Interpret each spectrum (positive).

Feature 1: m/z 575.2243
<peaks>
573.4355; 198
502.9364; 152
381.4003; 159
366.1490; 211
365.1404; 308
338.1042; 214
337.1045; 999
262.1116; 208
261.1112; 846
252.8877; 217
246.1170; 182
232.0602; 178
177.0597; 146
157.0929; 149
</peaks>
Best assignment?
Ion formula probably C31H36NaO9+. This scan alone may not settle the call. Eluted at 362 s.

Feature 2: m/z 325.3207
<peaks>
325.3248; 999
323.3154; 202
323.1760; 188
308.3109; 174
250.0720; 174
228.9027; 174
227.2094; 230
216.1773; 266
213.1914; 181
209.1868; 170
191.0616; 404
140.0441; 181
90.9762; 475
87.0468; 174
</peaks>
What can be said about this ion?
No annotation. Eluted at 366 s.

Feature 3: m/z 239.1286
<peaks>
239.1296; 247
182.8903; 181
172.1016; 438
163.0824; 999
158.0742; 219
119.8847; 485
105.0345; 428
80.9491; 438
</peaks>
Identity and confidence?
Ion formula probably C13H19O4+. This scan alone may not settle the call. Some main peaks are unassigned, so the spectrum may be mixed. Eluted at 367 s.

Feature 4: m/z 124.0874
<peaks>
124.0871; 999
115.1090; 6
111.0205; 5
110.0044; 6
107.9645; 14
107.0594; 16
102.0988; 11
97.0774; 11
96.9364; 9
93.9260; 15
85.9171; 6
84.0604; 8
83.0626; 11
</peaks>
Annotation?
Ion formula probably C6H10N3+. Eluted at 368 s.

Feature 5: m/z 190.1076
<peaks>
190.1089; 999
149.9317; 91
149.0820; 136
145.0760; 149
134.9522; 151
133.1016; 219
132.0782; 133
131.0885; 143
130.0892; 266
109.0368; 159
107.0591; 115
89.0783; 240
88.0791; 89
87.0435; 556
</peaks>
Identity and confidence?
Ion formula probably C8H16NO4+. This scan alone may not settle the call. Eluted at 372 s.

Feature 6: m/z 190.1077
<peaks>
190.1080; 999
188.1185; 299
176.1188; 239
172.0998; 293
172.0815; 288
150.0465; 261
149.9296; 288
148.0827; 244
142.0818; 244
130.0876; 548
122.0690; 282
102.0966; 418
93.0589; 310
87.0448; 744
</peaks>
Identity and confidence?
Ion formula probably C8H16NO4+. Eluted at 373 s.

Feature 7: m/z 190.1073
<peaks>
190.1069; 999 "C8H16NO4+ precursor"
173.1059; 87
162.1214; 99
147.0976; 83
138.0258; 141
131.0903; 99
130.0854; 238 "C6H12NO2+ (loss of C2H4O2)"
123.0774; 113
108.9045; 58
106.1277; 99
92.0053; 10
87.0432; 477 "C4H7O2+ (loss of C4H9NO2)"
</peaks>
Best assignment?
Ion formula probably C8H16NO4+. Eluted at 374 s.

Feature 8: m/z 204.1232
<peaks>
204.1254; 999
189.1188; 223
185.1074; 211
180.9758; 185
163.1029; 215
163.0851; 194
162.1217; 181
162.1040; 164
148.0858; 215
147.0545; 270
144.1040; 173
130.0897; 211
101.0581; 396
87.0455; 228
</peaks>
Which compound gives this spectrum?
Ion formula probably C9H18NO4+. The call may need more than this one scan. Some main peaks are unassigned, so the spectrum may be mixed. Eluted at 376 s.

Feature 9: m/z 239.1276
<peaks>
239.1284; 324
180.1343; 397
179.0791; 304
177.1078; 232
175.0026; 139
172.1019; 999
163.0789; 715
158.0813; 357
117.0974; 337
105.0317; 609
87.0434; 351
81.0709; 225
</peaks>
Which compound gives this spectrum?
Ion formula probably C13H19O4+. This scan alone may not settle the call. Some main peaks are unassigned, so the spectrum may be mixed. Eluted at 376 s.

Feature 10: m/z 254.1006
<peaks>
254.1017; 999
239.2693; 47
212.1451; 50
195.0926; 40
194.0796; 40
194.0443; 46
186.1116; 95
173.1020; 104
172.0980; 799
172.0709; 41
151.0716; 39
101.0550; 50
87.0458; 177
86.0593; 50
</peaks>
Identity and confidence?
Fragments with one fitting formula: 86.0593 C4H8NO+. Tentative formulas, best first: C12H16NO5+ 0.16. Eluted at 382 s.

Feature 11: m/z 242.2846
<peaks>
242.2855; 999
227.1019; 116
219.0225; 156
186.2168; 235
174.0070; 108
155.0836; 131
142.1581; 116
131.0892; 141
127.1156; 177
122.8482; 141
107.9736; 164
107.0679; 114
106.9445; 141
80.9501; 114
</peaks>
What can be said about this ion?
Ion formula probably C16H36N+. Some main peaks are unassigned, so the spectrum may be mixed. Eluted at 383 s.

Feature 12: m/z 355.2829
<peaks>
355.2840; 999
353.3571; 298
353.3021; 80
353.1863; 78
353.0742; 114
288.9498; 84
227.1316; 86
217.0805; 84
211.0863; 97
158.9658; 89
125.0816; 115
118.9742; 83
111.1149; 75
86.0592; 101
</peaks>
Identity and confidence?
Fragments with one fitting formula: 86.0592 C4H8NO+. Eluted at 387 s.

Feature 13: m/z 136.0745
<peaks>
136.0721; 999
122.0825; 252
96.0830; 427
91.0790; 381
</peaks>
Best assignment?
Ion formula probably C6H11NNaO+. This scan alone may not settle the call. Eluted at 392 s.

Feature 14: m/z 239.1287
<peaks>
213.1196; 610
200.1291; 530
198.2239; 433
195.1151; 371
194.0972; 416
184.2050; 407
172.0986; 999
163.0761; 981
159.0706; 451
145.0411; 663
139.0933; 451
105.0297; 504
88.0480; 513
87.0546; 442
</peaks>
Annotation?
Ion formula C13H19O4+; adduct and structure open. This scan alone may not settle the call. Some main peaks are unassigned, so the spectrum may be mixed. Eluted at 394 s.

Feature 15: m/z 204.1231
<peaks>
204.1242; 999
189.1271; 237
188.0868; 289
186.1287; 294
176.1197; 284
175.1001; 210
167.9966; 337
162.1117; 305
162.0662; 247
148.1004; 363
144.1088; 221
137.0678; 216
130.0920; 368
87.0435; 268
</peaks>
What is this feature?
Ion formula probably C9H18NO4+. The call may need more than this one scan. Some main peaks are unassigned, so the spectrum may be mixed. Eluted at 396 s.

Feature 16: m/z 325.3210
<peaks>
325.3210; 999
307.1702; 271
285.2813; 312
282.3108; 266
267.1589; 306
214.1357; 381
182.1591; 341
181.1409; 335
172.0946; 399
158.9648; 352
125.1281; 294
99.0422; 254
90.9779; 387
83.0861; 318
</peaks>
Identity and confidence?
Fragments with one fitting formula: 83.0861 C6H11+. Eluted at 398 s.

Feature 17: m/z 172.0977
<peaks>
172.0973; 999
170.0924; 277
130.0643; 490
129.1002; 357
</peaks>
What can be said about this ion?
Ion formula probably C8H14NO3+. This scan alone may not settle the call. Eluted at 399 s.

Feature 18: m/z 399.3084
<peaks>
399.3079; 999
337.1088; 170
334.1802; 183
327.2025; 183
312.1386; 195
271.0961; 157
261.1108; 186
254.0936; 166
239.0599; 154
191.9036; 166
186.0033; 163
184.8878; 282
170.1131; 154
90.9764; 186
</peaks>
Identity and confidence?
Ion formula probably C21H44NaO5+. Another ion of the same compound would help confirm this. Some main peaks are unassigned, so the spectrum may be mixed. Eluted at 400 s.

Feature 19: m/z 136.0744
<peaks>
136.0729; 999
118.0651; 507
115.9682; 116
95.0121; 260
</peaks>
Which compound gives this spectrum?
Ion formula probably C6H11NNaO+. This scan alone may not settle the call. Eluted at 400 s.

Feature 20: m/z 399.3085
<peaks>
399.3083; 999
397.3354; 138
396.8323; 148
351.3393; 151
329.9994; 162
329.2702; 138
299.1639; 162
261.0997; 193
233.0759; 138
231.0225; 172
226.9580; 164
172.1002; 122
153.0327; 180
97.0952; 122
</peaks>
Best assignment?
Ion formula C21H44NaO5+; adduct and structure open. Another ion of the same compound would help confirm this. Some main peaks are unassigned, so the spectrum may be mixed. Eluted at 406 s.

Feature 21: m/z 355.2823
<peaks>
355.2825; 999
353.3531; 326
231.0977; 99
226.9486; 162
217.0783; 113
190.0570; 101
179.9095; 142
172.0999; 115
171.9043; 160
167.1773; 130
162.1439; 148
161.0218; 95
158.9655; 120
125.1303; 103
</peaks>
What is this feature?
Ion formula probably C19H40NaO4+. Another ion of the same compound would help confirm this. Some main peaks are unassigned, so the spectrum may be mixed. Eluted at 412 s.

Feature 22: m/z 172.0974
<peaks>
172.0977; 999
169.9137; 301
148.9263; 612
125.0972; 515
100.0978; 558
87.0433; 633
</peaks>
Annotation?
Ion formula probably C8H14NO3+. Eluted at 414 s.

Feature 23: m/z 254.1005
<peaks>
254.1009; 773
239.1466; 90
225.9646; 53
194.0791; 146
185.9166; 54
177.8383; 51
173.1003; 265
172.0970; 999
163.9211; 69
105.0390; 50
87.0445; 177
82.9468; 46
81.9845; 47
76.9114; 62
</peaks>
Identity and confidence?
Neutral losses: C2H4O2 to 194.0791. Fragments with one fitting formula: 87.0445 C4H7O2+. Eluted at 415 s.

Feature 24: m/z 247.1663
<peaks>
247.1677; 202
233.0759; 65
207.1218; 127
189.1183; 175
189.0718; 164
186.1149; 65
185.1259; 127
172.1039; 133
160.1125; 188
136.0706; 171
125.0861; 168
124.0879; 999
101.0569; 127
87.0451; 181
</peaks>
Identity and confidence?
Possibly a dimer of the ion at 124.0879. Fragments with one fitting formula: 87.0451 C4H7O2+. Eluted at 416 s.

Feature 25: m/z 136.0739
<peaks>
119.0608; 859
96.0790; 999
95.0857; 929
94.0667; 841 "C6H8N+ (loss of H3NaO)"
</peaks>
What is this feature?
Ion formula probably C6H11NNaO+. Another ion of the same compound would help confirm this. Eluted at 417 s.

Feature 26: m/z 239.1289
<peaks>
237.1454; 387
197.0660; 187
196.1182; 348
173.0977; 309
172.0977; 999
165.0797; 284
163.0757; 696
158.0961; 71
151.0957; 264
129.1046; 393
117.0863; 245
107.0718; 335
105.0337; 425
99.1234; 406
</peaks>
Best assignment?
Ion formula C13H19O4+; adduct and structure open. This scan alone may not settle the call. Eluted at 417 s.

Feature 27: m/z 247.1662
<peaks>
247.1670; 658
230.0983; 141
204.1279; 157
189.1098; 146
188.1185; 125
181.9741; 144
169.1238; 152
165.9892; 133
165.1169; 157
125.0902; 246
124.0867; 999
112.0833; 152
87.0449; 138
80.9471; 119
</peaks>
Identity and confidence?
Possibly a dimer of the ion at 124.0867. Fragments with one fitting formula: 169.1238 C10H17O2+, 87.0449 C4H7O2+. Eluted at 420 s.

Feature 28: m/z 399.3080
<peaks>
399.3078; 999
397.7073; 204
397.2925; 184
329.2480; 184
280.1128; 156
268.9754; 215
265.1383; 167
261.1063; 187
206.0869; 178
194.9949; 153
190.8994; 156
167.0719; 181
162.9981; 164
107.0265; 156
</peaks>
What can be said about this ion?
Ion formula C21H44NaO5+; adduct and structure open. Another ion of the same compound would help confirm this. Some main peaks are unassigned, so the spectrum may be mixed. Eluted at 420 s.

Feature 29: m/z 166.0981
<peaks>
166.0980; 999 "C8H12N3O+ precursor"
150.0663; 114 "C7H8N3O+ (loss of CH4)"
149.1106; 84
149.0873; 58
148.0841; 159
129.0370; 157
127.0908; 114
125.0824; 245
124.0866; 855 "C6H10N3+ (loss of C2H2O)"
123.0883; 52
108.0430; 112 "C6H6NO+ (loss of C2H6N2)"
</peaks>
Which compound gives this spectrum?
Likely formula C8H11N3O ([M+H]+, ion C8H12N3O+). Eluted at 421 s.
Possible structures for C8H11N3O [M+H]+ (probability): N-(4,6-dimethylpyrimidin-2-yl)acetamide, CC(=O)Nc1nc(C)cc(C)n1, p=18% | N-(2,4-diaminophenyl)acetamide, CC(=O)Nc1ccc(N)cc1N, p=5% | something else, p=77%

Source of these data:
Sample origin: Homo sapiens
Mass spectrometer: maXis (Bruker Daltonics maXis series)
Preparation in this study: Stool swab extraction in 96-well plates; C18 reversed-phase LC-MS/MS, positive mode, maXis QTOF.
Sample metadata: material: human stool
Project: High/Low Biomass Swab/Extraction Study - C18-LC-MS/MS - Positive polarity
